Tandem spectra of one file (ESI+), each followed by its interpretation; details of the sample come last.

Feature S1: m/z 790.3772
105.0694|99 [C8H9+]
106.0728|6
106.9983|4
121.0643|36 [C8H9O+]
129.0539|11 [C6H9O3+]
147.0655|10 [C6H11O4+]
267.1220|11 [C14H19O5+]
360.9920|6
387.1795|65 [C22H27O6+]
388.1839|13
404.2052|24 [C22H30NO6+]
405.2099|6
407.9892|4
409.1616|100 [C24H25O6+]
Interpretation: Tentative composition C44H56NO12+. Another ion of the same compound would help confirm this. Confidence 0.74. It comes off at 9.1 min.

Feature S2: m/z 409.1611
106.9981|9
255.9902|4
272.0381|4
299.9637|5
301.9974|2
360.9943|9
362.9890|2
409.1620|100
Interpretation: The ion is C22H26NaO6+. Another ion of the same compound would help confirm this. It comes off at 9.1 min.

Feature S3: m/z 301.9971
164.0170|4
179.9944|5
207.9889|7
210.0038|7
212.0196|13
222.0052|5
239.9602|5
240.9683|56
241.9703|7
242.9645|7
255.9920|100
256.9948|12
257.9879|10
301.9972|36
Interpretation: Reads as metal adduct ion. Confidence 0.57. It comes off at 6.7 min.

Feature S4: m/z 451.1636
83.0490|31 [C5H7O+]
117.0099|27
135.0205|10 [C4H8O3P+]
147.0201|20 [C5H8O3P+]
165.0306|28 [C5H10O4P+]
175.0148|97 [C6H8O4P+]
181.0259|16 [C5H10O5P+]
227.0462|11 [C10H12O4P+]
231.0783|14
275.0685|16
331.1301|31
387.1933|13
395.1013|20 [C15H25O8P2+ loss of C4H8]
451.1637|100 [C19H33O8P2+ precursor]
Interpretation: Tentative composition C19H33O8P2+. Confidence 0.61. It comes off at 8.6 min.

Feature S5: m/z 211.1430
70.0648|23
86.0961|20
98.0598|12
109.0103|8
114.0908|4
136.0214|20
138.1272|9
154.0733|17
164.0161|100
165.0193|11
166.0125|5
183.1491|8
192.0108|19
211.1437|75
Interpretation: The ion is C11H19N2O2+. It comes off at 3.6 min.

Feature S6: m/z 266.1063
134.0458|29 [C5H4N5+ loss of C6H12OS]
165.0239|10 [C8H7NOS+•]
182.0493|100 [C6H8N5S+ (piece *Nc1nc(SC)nc2nc[nH]c12)]
183.0508|9
184.0458|5
248.0971|8 [C11H14N5S+ loss of H2O]
266.1070|64 [C11H16N5OS+ precursor]
Interpretation: [M+H]+ of C11H15N5OS, probably CSc1nc(NCC=C(C)CO)c2[nH]cnc2n1. Class: Imidazopyrimidines. Confidence 0.73. It comes off at 4.7 min.
Possible structures for C11H15N5OS [M+H]+ (probability): CSc1nc(NCC=C(C)CO)c2[nH]cnc2n1 (0.73); not listed (0.27)

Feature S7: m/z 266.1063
134.0459|32 [C5H4N5+ loss of C6H12OS]
165.0228|10 [C6H5N4S+ (piece *c1nc(SC)nc2nc[nH]c12)]
167.0259|3
182.0495|100 [C6H8N5S+ (piece *Nc1nc(SC)nc2nc[nH]c12)]
183.0518|9
248.0964|6 [C11H14N5S+ loss of H2O]
266.1068|54 [C11H16N5OS+ precursor]
Interpretation: [M+H]+ of C11H15N5OS, probably CSc1nc(NCC=C(C)CO)c2[nH]cnc2n1. Class: Imidazopyrimidines. Confidence 0.73. It comes off at 5.0 min.
Possible structures for C11H15N5OS [M+H]+ (probability): CSc1nc(NCC=C(C)CO)c2[nH]cnc2n1 (0.73); not listed (0.27)

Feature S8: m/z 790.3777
105.0695|86 [C8H9+]
106.0730|7
106.9980|4 [C2H3O5+]
121.0646|37 [C8H9O+]
129.0540|9 [C6H9O3+]
147.0645|10 [C6H11O4+]
267.1227|15 [C14H19O5+]
360.9933|5
387.1797|64 [C22H27O6+]
388.1843|12
404.2065|26 [C22H30NO6+]
405.2087|8
406.1521|3
409.1618|100 [C24H25O6+]
Interpretation: Tentative composition C44H56NO12+. Another ion of the same compound would help confirm this. Confidence 0.78. It comes off at 9.1 min.

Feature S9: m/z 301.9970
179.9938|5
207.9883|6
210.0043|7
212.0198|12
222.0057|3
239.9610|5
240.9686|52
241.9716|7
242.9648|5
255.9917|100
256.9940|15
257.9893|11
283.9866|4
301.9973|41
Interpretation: Reads as metal adduct ion. Confidence 0.57. It comes off at 6.7 min.

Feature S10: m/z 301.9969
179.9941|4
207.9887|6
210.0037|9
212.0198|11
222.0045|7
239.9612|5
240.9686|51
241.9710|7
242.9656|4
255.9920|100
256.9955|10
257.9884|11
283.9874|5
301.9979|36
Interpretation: Reads as metal adduct ion. Confidence 0.57. It comes off at 7.0 min.

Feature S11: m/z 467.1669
243.9916|17
245.0786|100 [C12H14NaO4+]
246.0824|13
Interpretation: Tentative composition C24H28NaO8+. Confidence 0.77. It comes off at 7.7 min.

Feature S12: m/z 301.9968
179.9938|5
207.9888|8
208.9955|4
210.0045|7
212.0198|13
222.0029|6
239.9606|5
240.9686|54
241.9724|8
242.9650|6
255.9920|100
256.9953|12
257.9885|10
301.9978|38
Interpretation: Reads as metal adduct ion. Confidence 0.57. It comes off at 6.7 min.

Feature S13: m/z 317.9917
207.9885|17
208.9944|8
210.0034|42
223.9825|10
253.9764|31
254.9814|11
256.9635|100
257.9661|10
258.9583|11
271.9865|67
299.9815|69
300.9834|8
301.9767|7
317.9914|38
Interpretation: Reads as inorganic or metal-containing ion. Confidence 0.80. It comes off at 4.9 min.

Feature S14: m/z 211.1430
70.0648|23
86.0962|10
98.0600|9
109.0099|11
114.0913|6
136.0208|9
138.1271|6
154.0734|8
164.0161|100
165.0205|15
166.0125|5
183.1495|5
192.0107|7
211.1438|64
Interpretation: The ion is C11H19N2O2+. It comes off at 3.8 min.

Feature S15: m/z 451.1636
83.0488|36 [C5H7O+]
117.0094|32
135.0207|12 [C4H8O3P+]
147.0202|18 [C5H8O3P+]
165.0307|26 [C5H10O4P+]
175.0151|93 [C6H8O4P+]
181.0262|16 [C5H10O5P+]
227.0467|13 [C10H12O4P+]
231.0788|17
275.0689|14
331.1299|42
387.1932|16
395.1022|21 [C15H25O8P2+ loss of C4H8]
451.1640|100 [C19H33O8P2+ precursor]
Interpretation: Tentative composition C19H33O8P2+. Confidence 0.61. It comes off at 8.6 min.

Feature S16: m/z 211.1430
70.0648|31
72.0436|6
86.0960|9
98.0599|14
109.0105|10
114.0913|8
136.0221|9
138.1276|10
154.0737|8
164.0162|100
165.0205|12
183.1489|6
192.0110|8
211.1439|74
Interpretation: The ion is C11H19N2O2+. It comes off at 3.8 min.

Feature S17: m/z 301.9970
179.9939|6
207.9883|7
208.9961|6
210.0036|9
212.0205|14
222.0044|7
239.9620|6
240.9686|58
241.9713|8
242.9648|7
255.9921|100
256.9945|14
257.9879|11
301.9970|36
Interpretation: Reads as metal adduct ion. Confidence 0.57. It comes off at 6.9 min.

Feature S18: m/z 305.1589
69.0333|55 [C4H5O+]
73.0648|21 [C4H9O+]
87.0439|78 [C4H7O2+]
115.0754|100 [C6H11O2+ loss of C8H14O5]
117.0571|8
133.0859|48 [C6H13O3+ loss of C8H12O4]
155.0699|46 [C8H11O3+ loss of C6H14O4]
173.0810|32 [C8H13O4+ loss of C6H12O3]
219.1230|11 [C10H19O5+ loss of C4H6O2]
232.0879|17
242.9637|15
257.9883|16
260.0826|14
288.0767|13
Interpretation: [M+H]+ of C14H24O7; best candidate, uncertain: CCOC(=O)CC(C)OC(=O)CC(C)OC(=O)CC(C)O. Confidence 0.63. It comes off at 7.0 min.
Possible structures for C14H24O7 [M+H]+ (probability): CCOC(=O)CC(C)OC(=O)CC(C)OC(=O)CC(C)O (0.63); not listed (0.37)

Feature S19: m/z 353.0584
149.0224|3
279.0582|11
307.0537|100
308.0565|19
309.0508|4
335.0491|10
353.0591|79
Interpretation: Precursor loses CH2O2 to 307.0537, C2H2O3 to 279.0582. It comes off at 7.8 min.

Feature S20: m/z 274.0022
86.0600|18 [C4H8NO+ loss of C6H4OS3]
114.0547|17 [C5H8NO2+ loss of C5H4S3]
116.0704|16
131.0817|23
149.0921|13
179.9944|20 [C8H6NS2+ loss of C2H6O2S]
207.9883|29 [C9H6NOS2+ loss of CH6OS]
208.9957|22 [C9H7NOS2+•]
211.0123|55 [C9H9NOS2+•]
223.0121|100 [C10H9NOS2+•]
224.0153|16
240.9678|23 [C9H7NOS3+•]
255.9917|60 [C10H10NOS3+ loss of H2O]
274.0029|67 [C10H12NO2S3+ precursor]
Interpretation: Ion C10H12NO2S3+, likely [M+H]+ of C10H11NO2S3; structure open. Confidence 0.89. It comes off at 6.0 min.

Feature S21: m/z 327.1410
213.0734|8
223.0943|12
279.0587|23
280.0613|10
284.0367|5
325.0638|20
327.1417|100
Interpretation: The ion is C14H24NaO7+. This scan alone may not settle the call. It comes off at 7.2 min.

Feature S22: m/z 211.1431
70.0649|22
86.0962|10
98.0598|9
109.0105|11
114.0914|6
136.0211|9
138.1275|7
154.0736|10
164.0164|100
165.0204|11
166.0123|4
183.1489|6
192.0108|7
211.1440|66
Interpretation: The ion is C11H19N2O2+. It comes off at 3.8 min.

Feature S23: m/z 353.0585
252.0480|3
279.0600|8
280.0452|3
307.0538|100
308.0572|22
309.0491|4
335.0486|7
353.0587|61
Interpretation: Precursor loses CH2O2 to 307.0538. Candidate ion formulas, none certain: C15H11F2N2O6+ (93% of fragment height); C15H14FN2O5S+ (92% of fragment height). It comes off at 7.6 min.

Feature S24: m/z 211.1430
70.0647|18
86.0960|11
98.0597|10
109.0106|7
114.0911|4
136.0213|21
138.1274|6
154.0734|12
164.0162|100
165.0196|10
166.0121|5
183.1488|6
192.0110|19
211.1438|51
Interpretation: The ion is C11H19N2O2+. Much of the strong signal is not assigned to this ion. It comes off at 3.5 min.

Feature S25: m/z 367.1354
120.0442|5
138.0543|4
184.0184|9
195.0623|7 [C8H12NaO4+ loss of C8H12O4]
231.0139|12 [C8H7O8+ loss of C8H17Na]
281.0990|6 [C12H18NaO6+ loss of C4H6O2]
367.1351|100 [C16H24NaO8+ precursor]
Interpretation: The ion is C16H24NaO8+. This scan alone may not settle the call. Confidence 0.95. It comes off at 7.6 min.

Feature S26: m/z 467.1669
243.9920|22
245.0780|100 [C12H14NaO4+]
245.9871|3
246.0822|13
Interpretation: Tentative composition C24H28NaO8+. Confidence 0.77. It comes off at 7.8 min.

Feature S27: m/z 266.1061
134.0464|34 [C5H4N5+ loss of C6H12OS]
165.0229|11 [C6H5N4S+ (piece *c1nc(SC)nc2nc[nH]c12)]
182.0495|100 [C6H8N5S+ (piece *Nc1nc(SC)nc2nc[nH]c12)]
183.0522|11
184.0456|5
248.0961|8 [C11H14N5S+ loss of H2O]
266.1067|57 [C11H16N5OS+ precursor]
Interpretation: [M+H]+ of C11H15N5OS, probably CSc1nc(NCC=C(C)CO)c2[nH]cnc2n1. Class: Imidazopyrimidines. Confidence 0.73. It comes off at 4.7 min.
Possible structures for C11H15N5OS [M+H]+ (probability): CSc1nc(NCC=C(C)CO)c2[nH]cnc2n1 (0.73); not listed (0.27)

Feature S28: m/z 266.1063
134.0460|30 [C5H4N5+ loss of C6H12OS]
165.0237|12
167.0253|4
182.0496|100 [C6H8N5S+ (piece *Nc1nc(SC)nc2nc[nH]c12)]
183.0515|8
248.0963|9 [C11H14N5S+ loss of H2O]
266.1073|57 [C11H16N5OS+ precursor]
Interpretation: [M+H]+ of C11H15N5OS, probably CSc1nc(NCC=C(C)CO)c2[nH]cnc2n1. Class: Imidazopyrimidines. Confidence 0.73. It comes off at 5.0 min.
Possible structures for C11H15N5OS [M+H]+ (probability): CSc1nc(NCC=C(C)CO)c2[nH]cnc2n1 (0.73); not listed (0.27)

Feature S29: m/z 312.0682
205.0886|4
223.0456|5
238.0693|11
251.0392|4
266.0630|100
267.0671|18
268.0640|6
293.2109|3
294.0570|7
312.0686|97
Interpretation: Precursor loses CH2O2 to 266.0630, C2H2O3 to 238.0693. It comes off at 8.0 min.

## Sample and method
Organism: Burkholderia cenocepacia
MS platform: impact II
Extract: ethyl acetate
Medium: M9 minimal medium
Genotype: wild type
Strain: J2315
Method: positive mode, impact II
Title: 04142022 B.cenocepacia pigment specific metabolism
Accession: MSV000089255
